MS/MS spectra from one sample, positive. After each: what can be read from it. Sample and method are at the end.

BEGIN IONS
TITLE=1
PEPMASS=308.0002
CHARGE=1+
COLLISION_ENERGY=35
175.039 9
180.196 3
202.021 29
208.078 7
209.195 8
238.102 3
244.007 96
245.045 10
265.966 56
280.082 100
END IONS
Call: Likely inorganic or metal-containing ion. This scan alone may not settle the call. (p = 0.78). It comes off at 56.4 min.

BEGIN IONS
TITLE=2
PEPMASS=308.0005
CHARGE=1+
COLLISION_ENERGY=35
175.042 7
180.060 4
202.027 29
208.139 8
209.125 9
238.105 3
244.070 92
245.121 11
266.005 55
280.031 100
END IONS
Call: Likely inorganic or metal-containing ion. This scan alone may not settle the call. (p = 0.78). It comes off at 56.5 min.

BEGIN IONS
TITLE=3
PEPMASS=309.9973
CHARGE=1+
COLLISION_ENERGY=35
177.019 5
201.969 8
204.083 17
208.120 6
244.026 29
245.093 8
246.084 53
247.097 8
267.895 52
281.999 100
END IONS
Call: Likely inorganic or metal-containing ion. This scan alone may not settle the call. (p = 0.78). It comes off at 56.4 min.

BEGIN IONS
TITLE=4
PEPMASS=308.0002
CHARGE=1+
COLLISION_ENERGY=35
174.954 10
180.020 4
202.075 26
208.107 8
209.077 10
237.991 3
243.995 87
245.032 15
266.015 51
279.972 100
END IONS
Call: Likely inorganic or metal-containing ion. This scan alone may not settle the call. (p = 0.78). It comes off at 56.4 min.

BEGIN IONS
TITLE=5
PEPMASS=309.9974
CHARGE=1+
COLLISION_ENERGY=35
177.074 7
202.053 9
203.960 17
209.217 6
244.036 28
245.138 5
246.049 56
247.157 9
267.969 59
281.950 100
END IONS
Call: Likely inorganic or metal-containing ion. This scan alone may not settle the call. (p = 0.78). It comes off at 56.4 min.

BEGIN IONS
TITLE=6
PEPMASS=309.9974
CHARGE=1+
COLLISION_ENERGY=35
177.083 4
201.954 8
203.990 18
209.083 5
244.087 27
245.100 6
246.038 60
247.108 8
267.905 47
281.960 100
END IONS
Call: Likely inorganic or metal-containing ion. This scan alone may not settle the call. (p = 0.78). It comes off at 56.5 min.

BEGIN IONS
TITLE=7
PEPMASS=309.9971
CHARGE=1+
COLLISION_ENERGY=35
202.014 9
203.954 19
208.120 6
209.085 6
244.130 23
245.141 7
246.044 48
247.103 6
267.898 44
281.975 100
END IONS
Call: Likely inorganic or metal-containing ion. This scan alone may not settle the call. (p = 0.78). It comes off at 56.4 min.

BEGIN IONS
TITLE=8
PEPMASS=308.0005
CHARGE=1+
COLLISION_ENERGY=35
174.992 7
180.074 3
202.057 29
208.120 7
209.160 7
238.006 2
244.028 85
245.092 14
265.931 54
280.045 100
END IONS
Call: Likely inorganic or metal-containing ion. This scan alone may not settle the call. (p = 0.78). It comes off at 56.4 min.

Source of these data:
Organism listed for the study: Brassica oleracea var. capitata
Mass spectrometer: LTQ-FT (Thermo Fisher Scientific)
Sample: tissue: leaf; organism: Brassica oleracea var. capitata; cultivar: T-767
Title: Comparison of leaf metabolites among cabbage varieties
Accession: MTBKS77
